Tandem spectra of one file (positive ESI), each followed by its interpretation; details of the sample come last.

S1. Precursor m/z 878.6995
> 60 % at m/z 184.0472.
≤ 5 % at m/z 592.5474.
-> Ion formula probably C52H97NO7P+. Some main peaks are unassigned, so the spectrum may be mixed. It comes off at 23.9 min.

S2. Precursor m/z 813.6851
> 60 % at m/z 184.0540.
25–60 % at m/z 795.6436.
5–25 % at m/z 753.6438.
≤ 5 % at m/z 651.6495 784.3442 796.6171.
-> Ion formula probably C47H94N2O6P+. A better scan would help confirm this. Some main peaks are unassigned, so the spectrum may be mixed. It comes off at 24.0 min.

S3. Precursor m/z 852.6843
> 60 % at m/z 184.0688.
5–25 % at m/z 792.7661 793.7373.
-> Ion formula probably C50H95NO7P+. A better scan would help confirm this. It comes off at 24.0 min.

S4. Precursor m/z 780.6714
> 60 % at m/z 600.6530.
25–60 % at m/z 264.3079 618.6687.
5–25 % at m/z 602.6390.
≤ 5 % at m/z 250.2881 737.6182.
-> Composition C47H90NO7+; not identified further. A better scan would help confirm this. It comes off at 24.0 min.

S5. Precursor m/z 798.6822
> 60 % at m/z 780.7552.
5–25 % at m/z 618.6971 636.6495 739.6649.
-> Ion formula probably C47H92NO8+. A better scan would help confirm this. Some main peaks are unassigned, so the spectrum may be mixed. It comes off at 24.0 min.

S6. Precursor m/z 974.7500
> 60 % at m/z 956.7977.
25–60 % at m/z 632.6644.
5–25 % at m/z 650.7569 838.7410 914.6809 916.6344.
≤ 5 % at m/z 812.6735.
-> Ion formula probably C54H104NO13+. A better scan would help confirm this. Some main peaks are unassigned, so the spectrum may be mixed. It comes off at 24.1 min.

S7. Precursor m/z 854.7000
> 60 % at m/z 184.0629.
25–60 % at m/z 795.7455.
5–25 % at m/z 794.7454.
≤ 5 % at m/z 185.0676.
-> Ion formula probably C50H97NO7P+. A better scan would help confirm this. Some main peaks are unassigned, so the spectrum may be mixed. It comes off at 24.1 min.

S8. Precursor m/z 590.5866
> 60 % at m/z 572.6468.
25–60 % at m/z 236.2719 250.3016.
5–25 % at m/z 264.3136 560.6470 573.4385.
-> Composition C39H76NO2+; not identified further. A better scan would help confirm this. Some main peaks are unassigned, so the spectrum may be mixed. It comes off at 24.1 min.

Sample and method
Organism or sample type: Homo sapiens
Instrument: LTQ Velos ETD
Study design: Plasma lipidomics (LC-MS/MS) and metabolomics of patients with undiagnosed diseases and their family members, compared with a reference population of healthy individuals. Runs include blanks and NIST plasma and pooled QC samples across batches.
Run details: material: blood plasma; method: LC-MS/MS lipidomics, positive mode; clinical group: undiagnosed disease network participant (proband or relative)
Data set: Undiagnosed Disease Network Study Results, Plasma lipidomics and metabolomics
